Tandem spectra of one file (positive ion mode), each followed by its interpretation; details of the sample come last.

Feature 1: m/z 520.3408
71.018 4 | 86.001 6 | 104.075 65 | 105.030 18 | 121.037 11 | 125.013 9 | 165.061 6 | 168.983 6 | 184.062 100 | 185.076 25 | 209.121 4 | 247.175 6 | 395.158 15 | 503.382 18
Ion formula probably C26H51NO7P+. This scan alone may not settle the call. tR 967 s.

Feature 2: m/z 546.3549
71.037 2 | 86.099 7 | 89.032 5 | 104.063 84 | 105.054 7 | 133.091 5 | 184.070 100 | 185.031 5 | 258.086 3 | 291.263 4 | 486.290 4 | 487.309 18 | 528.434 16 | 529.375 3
Ion C28H53NO7P+, likely [M+H]+ of C28H52NO7P; structure open. tR 964 s.

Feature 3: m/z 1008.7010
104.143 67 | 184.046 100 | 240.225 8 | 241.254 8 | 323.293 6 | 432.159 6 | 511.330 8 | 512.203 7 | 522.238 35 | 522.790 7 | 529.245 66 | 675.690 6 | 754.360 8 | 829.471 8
The ion is C48H104N3O14P2+. Another ion of the same compound would help confirm this. Much of the strong signal is not assigned to this ion. tR 965 s.

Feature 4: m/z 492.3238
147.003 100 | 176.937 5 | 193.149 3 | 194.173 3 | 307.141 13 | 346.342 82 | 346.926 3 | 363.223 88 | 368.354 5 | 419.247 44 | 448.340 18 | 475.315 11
Ion formula probably C28H47NO4P+. Another ion of the same compound would help confirm this. tR 967 s.

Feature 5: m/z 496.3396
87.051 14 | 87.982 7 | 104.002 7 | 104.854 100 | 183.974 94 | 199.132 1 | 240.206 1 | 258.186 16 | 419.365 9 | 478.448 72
The ion is C24H51NO7P+. This scan alone may not settle the call. Much of the strong signal is not assigned to this ion. tR 967 s.

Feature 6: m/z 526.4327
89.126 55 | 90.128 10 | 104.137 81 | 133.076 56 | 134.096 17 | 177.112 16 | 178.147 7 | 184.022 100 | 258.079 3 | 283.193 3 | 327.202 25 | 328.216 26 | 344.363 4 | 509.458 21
The ion is C27H60NO8+. This scan alone may not settle the call. Much of the strong signal is not assigned to this ion. tR 967 s.

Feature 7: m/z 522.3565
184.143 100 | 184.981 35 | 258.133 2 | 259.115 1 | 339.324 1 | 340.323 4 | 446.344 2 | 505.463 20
Ion formula probably C26H53NO7P+. This scan alone may not settle the call. Much of the strong signal is not assigned to this ion. tR 964 s.

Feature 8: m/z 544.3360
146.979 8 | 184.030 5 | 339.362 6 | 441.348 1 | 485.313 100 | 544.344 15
Ion formula probably C26H52NNaO7P+. This scan alone may not settle the call. Much of the strong signal is not assigned to this ion. tR 967 s.

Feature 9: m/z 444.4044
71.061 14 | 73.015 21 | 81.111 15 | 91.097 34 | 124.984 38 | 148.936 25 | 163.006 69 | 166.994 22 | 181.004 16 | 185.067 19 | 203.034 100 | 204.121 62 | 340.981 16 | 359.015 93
Ion formula probably C26H54NO4+. Much of the strong signal is not assigned to this ion. tR 967 s.

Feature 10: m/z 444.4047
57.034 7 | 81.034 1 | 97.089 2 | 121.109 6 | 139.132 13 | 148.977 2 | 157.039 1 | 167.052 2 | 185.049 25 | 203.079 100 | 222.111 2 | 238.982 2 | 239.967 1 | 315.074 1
The ion is C26H54NO4+. This scan alone may not settle the call. Much of the strong signal is not assigned to this ion. tR 965 s.

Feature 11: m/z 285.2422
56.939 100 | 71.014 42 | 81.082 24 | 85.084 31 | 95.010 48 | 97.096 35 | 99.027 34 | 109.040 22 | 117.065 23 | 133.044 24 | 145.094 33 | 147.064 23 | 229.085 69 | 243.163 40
The ion is C17H33O3+. This scan alone may not settle the call. Much of the strong signal is not assigned to this ion. tR 965 s.

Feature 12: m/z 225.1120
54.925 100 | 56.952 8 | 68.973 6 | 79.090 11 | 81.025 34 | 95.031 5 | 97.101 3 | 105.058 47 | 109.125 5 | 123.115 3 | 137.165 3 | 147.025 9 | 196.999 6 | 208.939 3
The ion is C12H17O4+. This scan alone may not settle the call. Much of the strong signal is not assigned to this ion. tR 964 s.

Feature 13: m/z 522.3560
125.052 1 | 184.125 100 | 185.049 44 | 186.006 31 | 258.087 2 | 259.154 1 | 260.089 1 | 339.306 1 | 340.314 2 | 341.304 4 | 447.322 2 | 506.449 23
The ion is C26H53NO7P+. This scan alone may not settle the call. (p = 0.97). tR 965 s.

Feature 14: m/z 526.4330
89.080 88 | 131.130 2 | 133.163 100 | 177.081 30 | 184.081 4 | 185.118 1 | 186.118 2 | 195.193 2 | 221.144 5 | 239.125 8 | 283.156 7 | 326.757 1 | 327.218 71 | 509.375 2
Ion formula probably C27H60NO8+. This scan alone may not settle the call. Much of the strong signal is not assigned to this ion. tR 966 s.

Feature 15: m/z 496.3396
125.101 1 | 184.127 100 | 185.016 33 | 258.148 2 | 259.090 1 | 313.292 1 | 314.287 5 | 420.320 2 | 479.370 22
The ion is C24H51NO7P+. This scan alone may not settle the call. Much of the strong signal is not assigned to this ion. tR 968 s.

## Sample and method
Sample origin: Homo sapiens
Mass spectrometer: Orbitrap Eclipse
Preparation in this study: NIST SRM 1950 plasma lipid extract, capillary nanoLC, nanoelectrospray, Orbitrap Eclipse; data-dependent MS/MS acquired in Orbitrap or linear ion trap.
This injection: material: plasma (NIST SRM 1950 reference material); method: MS/MS in quadrupole linear ion trap
Project: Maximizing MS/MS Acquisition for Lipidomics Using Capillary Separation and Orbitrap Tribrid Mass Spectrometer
